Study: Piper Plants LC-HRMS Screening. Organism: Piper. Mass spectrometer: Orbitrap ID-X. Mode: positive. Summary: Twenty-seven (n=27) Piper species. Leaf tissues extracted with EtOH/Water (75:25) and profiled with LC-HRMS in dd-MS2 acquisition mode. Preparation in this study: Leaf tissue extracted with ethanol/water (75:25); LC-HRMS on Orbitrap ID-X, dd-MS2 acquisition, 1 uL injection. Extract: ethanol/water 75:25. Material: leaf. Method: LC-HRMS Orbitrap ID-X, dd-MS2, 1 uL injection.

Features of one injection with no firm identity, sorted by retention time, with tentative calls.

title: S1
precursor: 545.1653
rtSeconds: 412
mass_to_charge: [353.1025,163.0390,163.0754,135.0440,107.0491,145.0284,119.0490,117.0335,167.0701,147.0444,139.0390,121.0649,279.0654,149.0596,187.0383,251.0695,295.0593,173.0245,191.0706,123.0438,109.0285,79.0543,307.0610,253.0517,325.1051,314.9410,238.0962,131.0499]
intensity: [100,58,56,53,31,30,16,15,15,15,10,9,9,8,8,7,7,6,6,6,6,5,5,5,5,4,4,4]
ion: ["C20H17O6+","C9H7O3+","C10H11O2+","C8H7O2+","C7H7O+","C9H5O2+","C8H7O+","C8H5O+","C9H11O3+","C9H7O2+","C7H7O3+","C8H9O+","C17H11O4+","C9H9O2+","C11H7O3+","C16H11O3+","C17H11O5+",null,"C11H11O3+","C7H7O2+","C6H5O2+","C6H7+",null,null,null,null,null,null]
-> Likely formula C27H28O12 ([M+H]+, ion C27H29O12+). Class: Organooxygen compounds.

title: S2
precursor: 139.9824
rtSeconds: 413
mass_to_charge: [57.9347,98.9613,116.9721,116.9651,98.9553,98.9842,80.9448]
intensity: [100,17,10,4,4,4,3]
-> Reads as inorganic or metal-containing ion.

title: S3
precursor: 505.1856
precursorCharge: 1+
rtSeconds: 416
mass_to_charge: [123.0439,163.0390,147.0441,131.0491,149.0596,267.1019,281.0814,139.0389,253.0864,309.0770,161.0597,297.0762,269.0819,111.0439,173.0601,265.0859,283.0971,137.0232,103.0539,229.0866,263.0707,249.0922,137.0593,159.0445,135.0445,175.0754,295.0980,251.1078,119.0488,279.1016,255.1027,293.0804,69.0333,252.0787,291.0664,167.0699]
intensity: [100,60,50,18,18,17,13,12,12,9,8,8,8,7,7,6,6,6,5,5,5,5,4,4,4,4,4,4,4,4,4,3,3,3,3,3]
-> Low-mass fragments fit 139.0389 C7H7O3+, 123.0439 C7H7O2+, 111.0439 C6H7O2+, 103.0539 C8H7+.

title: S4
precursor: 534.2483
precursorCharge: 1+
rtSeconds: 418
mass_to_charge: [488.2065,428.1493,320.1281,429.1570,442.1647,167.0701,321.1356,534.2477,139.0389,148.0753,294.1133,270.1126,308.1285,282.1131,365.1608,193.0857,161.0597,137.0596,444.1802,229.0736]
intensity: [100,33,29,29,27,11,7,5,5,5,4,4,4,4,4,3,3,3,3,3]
ion: ["C29H30NO6+",null,"C20H18NO3+","C26H23NO5+•",null,"C9H11O3+",null,"C31H36NO7+ precursor","C7H7O3+","C9H10NO+",null,"C16H16NO3+","C19H18NO3+","C17H16NO3+",null,null,null,null,null,null]
-> Likely formula C31H35NO7 ([M+H]+, ion C31H36NO7+). A better scan would help confirm this.

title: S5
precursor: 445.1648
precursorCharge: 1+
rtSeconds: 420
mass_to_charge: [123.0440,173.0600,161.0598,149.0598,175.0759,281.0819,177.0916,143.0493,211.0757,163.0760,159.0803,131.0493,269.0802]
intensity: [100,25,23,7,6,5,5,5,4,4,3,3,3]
ion: ["C7H7O2+","C11H9O2+","C10H9O2+","C9H9O2+","C11H11O2+",null,"C11H13O2+","C10H7O+","C14H11O2+",null,null,null,null]
-> Likely formula C27H24O6 ([M+H]+, ion C27H25O6+).

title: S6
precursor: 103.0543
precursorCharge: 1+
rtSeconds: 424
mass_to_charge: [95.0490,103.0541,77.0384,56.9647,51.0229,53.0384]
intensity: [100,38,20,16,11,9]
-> The ion is C8H7+. Much of the strong signal is not assigned to this ion.

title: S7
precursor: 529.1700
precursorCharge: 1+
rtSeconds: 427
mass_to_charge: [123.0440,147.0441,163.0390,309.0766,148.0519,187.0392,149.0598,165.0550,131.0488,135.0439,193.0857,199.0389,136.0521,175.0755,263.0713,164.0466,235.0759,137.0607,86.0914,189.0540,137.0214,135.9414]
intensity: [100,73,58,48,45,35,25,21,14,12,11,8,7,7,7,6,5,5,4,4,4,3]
ion: ["C7H7O2+","C9H7O2+","C9H7O3+",null,"C9H8O2+•","C11H7O3+","C9H9O2+","C9H9O3+","C9H7O+","C8H7O2+","C11H13O3+","C12H7O3+",null,"C11H11O2+",null,null,"C16H11O2+",null,null,null,null,null]
-> Best ion formula, uncertain: C27H29O11+.

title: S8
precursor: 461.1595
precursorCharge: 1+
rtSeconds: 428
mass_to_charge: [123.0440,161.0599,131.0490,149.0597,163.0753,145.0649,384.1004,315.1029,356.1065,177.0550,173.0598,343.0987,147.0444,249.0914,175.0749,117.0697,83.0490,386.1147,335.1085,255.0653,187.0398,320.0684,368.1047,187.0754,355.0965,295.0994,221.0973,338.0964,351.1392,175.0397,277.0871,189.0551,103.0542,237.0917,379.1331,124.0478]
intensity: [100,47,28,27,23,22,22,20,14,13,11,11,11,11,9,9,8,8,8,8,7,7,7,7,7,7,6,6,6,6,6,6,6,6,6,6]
ion: ["C7H7O2+","C10H9O2+","C9H7O+","C9H9O2+","C10H11O2+","C10H9O+",null,null,null,"C10H9O3+","C11H9O2+",null,"C9H7O2+","C17H13O2+","C11H11O2+","C9H9+","C5H7O+",null,null,"C15H11O4+",null,null,null,"C12H11O2+","C23H15O4+",null,null,null,null,"C10H7O3+",null,"C11H9O3+","C8H7+","C16H13O2+","C26H19O3+",null]
-> Best ion formula, uncertain: C27H25O7+.

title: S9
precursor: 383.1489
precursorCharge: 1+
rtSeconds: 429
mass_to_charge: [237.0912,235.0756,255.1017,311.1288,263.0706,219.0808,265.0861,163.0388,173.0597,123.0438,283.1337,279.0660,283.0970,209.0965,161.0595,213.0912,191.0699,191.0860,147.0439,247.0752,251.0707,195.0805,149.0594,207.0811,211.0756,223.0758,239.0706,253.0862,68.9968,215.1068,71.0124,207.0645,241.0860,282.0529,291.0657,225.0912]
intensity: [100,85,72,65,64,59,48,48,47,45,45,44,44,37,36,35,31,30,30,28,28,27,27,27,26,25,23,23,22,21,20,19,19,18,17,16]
ion: ["C16H13O2+","C16H11O2+","C16H15O3+",null,"C17H11O3+","C16H11O+","C17H13O3+","C9H7O3+","C11H9O2+","C7H7O2+",null,null,"C17H15O4+","C15H13O+","C10H9O2+","C14H13O2+","C11H11O3+","C15H11+","C9H7O2+","C17H11O2+","C16H11O3+","C14H11O+","C9H9O2+","C15H11O+","C14H11O2+","C15H11O2+","C15H11O3+","C16H13O3+","C3HO2+","C14H15O2+","C3H3O2+","C11H11O4+","C15H13O3+","C16H10O5+•",null,"C15H13O2+"]
-> Likely formula C22H22O6 ([M+H]+, ion C22H23O6+).

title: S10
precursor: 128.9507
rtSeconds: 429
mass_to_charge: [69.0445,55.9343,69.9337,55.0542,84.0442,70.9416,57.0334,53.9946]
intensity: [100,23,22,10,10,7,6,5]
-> Best ion formula, uncertain: C2H3Cl2O2+. This spectrum alone may not be enough to confirm it. Much of the strong signal is not assigned to this ion.

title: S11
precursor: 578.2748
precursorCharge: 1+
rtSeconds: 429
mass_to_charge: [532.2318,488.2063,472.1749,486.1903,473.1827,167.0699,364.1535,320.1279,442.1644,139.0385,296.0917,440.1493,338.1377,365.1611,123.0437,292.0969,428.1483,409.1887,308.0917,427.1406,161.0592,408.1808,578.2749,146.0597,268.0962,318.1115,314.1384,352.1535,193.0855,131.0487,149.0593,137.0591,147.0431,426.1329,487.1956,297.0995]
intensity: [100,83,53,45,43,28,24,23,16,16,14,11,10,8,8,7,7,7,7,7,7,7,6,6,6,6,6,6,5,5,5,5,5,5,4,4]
ion: ["C31H34NO7+","C29H30NO6+",null,null,"C28H27NO6+•","C9H11O3+","C22H22NO4+","C20H18NO3+",null,"C7H7O3+","C17H14NO4+",null,"C20H20NO4+",null,"C7H7O2+","C18H14NO3+",null,null,"C18H14NO4+",null,"C10H9O2+","C24H26NO5+","C33H40NO8+ precursor","C9H8NO+","C16H14NO3+","C20H16NO3+","C18H20NO4+","C21H22NO4+","C11H13O3+","C9H7O+","C9H9O2+","C8H9O2+","C9H7O2+",null,null,null]
-> Best ion formula, uncertain: C33H40NO8+.

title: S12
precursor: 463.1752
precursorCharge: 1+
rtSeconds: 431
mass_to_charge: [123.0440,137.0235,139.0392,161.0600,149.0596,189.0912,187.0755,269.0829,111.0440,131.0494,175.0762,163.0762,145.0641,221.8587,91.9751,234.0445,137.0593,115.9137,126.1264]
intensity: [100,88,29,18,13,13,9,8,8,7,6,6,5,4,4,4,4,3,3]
ion: ["C7H7O2+","C7H5O3+","C7H7O3+","C10H9O2+","C9H9O2+","C12H13O2+","C12H11O2+",null,"C6H7O2+","C9H7O+",null,null,"C10H9O+",null,null,null,null,null,null]
-> Best ion formula, uncertain: C27H27O7+.

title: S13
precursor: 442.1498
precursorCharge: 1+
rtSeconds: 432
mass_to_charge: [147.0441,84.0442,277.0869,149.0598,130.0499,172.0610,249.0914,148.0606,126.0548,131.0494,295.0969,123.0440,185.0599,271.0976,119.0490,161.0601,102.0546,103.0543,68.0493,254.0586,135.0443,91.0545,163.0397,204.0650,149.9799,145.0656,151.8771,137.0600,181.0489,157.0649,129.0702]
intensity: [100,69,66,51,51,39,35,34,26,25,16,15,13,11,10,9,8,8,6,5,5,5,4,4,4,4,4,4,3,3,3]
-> Low-mass fragments fit 148.0606 C5H10NO4+, 130.0499 C5H8NO3+, 126.0548 C6H8NO2+, 123.0440 C7H7O2+, 103.0543 C8H7+, 102.0546 C4H8NO2+, 84.0442 C4H6NO+, 68.0493 C4H6N+. Often a marker: 84.0442 (glutamate or glutamine fragment); isomers are possible.

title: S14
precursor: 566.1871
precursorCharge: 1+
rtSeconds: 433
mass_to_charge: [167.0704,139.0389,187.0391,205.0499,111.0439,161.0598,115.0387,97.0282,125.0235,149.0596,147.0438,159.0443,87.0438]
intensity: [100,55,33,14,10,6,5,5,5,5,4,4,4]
ion: ["C9H11O3+","C7H7O3+","C11H7O3+","C11H9O4+","C6H7O2+","C10H9O2+","C5H7O3+","C5H5O2+","C6H5O3+","C9H9O2+","C9H7O2+",null,null]
-> Likely formula C26H28O13 ([M+NH4]+, ion C26H32NO13+).

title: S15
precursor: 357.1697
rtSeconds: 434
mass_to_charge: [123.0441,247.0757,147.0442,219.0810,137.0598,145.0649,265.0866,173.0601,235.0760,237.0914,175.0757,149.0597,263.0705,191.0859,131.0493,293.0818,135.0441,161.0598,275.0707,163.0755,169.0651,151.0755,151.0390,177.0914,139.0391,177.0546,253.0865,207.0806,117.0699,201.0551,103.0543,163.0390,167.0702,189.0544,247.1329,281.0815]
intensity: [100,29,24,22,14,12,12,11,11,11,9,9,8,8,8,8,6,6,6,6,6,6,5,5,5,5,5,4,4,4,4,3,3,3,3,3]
ion: ["C7H7O2+",null,"C9H7O2+",null,"C8H9O2+","C10H9O+",null,"C11H9O2+",null,"C16H13O2+","C11H11O2+","C9H9O2+",null,"C15H11+","C9H7O+",null,"C8H7O2+","C10H9O2+",null,"C10H11O2+","C12H9O+","C9H11O2+","C8H7O3+","C11H13O2+","C7H7O3+","C10H9O3+","C16H13O3+","C15H11O+","C9H9+",null,null,null,null,null,null,null]
-> Likely formula C21H24O5 ([M+H]+, ion C21H25O5+).

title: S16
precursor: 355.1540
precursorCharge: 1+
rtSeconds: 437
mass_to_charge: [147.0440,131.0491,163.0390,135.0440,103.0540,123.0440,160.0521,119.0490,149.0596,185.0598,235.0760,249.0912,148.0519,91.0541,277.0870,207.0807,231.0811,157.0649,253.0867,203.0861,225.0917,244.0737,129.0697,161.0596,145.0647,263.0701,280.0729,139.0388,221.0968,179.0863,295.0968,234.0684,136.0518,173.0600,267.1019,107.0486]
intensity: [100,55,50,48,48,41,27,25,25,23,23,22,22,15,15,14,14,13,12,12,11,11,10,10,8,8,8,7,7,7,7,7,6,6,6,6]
ion: ["C9H7O2+","C9H7O+","C9H7O3+","C8H7O2+","C8H7+","C7H7O2+","C10H8O2+•","C8H7O+","C9H9O2+","C12H9O2+","C16H11O2+","C17H13O2+","C9H8O2+•","C7H7+",null,"C15H11O+",null,"C11H9O+",null,"C16H11+","C15H13O2+","C14H12O4+•","C10H9+","C10H9O2+","C10H9O+",null,null,"C7H7O3+",null,"C14H11+","C18H15O4+",null,null,"C11H9O2+","C17H15O3+","C7H7O+"]
-> Best ion formula, uncertain: C21H23O5+.
